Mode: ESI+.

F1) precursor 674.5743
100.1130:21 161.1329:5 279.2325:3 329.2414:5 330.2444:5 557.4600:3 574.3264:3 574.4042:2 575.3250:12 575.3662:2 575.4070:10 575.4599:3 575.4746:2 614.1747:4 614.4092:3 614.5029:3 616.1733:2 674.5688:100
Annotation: Ion formula probably C42H76NO5+. This scan alone may not settle the call. RT = 3.1 min

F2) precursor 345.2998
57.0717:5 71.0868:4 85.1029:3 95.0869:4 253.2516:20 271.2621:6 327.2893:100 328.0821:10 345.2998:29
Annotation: A weak lead: MG 17:0, C20H40O4, [M+H]+. Estimated probability 0.62. RT = 3.1 min.
Fragment ions: 345.2998 C20H41O4+ (precursor) | 327.2893 C20H39O3+ (H2O lost) | 271.2621 C17H35O2+ (C3H6O2 lost) | 253.2516 C17H33O+ (C3H8O3 lost)

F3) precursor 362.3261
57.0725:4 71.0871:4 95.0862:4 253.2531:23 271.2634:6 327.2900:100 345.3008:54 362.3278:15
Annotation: Likely the lipid MG 17:0 (C20H40O4, [M+NH4]+). Estimated probability 0.83. RT = 3.1 min.
Fragment ions: 362.3278 C20H44NO4+ (precursor) | 345.3008 C20H41O4+ (NH3 lost) | 327.2900 C20H39O3+ (H2O + NH3 lost) | 271.2634 C17H35O2+ (C3H9NO2 lost) | 253.2531 C17H33O+

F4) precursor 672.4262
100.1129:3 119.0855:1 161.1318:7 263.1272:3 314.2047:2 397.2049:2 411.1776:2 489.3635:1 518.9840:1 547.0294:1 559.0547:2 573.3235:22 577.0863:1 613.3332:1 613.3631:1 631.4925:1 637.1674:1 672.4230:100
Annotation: By mass alone: 161.1318 C12H17+, 119.0855 C9H11+, 100.1129 C6H14N+. Tentative formulas, best first: C42H58NO6+ (61% of fragment height). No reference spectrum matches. RT = 3.1 min

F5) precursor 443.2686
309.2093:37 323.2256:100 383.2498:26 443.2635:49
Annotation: Tentative formulas, best first: C29H35N2O2+ (90% of fragment height); C21H39N4O4S+ (100% of fragment height). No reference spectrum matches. RT = 3.1 min

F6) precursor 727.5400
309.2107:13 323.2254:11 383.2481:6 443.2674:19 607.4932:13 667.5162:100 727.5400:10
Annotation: Losses from the precursor: C2H4O2 to 667.5162. Tentative formulas, best first: C38H81O8P2+ (100% of fragment height); C40H76N2O7P+ (100% of fragment height). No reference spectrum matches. RT = 3.2 min

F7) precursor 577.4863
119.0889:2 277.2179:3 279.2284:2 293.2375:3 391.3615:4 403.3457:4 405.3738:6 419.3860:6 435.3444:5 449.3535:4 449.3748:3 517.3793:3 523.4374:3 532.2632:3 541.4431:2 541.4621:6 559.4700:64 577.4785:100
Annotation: C36H65O5+; most likely C36H64O5 as [M+H]+. No structure assigned. This scan alone may not settle the call. Estimated probability 0.72. RT = 3.2 min.
Fragment ions: 577.4785 C36H65O5+ (precursor) | 559.4700 C36H63O4+ (H2O lost) | 541.4621 C36H61O3+ (2 H2O lost) | 523.4374 C32H59O5+ (C4H6 lost) | 435.3444 C27H47O4+ | 419.3860 C28H51O2+ | 405.3738 C27H49O2+ | 277.2179 C18H29O2+

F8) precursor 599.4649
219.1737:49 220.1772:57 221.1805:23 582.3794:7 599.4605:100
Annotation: Ion formula probably C36H64NaO5+. This ion alone may not settle the call. RT = 3.2 min

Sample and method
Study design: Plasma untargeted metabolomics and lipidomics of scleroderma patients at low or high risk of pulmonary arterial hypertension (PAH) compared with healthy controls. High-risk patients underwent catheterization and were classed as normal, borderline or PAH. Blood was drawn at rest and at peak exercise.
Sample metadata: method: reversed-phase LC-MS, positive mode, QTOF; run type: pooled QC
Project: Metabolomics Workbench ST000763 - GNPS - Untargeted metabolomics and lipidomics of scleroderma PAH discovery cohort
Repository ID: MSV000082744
